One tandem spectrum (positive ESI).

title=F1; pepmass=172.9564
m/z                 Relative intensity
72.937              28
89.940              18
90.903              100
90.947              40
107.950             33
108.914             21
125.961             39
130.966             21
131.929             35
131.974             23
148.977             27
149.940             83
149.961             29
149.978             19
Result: Reads as inorganic or metal-containing ion. Estimated probability 0.80. Retention 14.5 min.

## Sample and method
Instrument: Orbitrap Fusion Lumos
Study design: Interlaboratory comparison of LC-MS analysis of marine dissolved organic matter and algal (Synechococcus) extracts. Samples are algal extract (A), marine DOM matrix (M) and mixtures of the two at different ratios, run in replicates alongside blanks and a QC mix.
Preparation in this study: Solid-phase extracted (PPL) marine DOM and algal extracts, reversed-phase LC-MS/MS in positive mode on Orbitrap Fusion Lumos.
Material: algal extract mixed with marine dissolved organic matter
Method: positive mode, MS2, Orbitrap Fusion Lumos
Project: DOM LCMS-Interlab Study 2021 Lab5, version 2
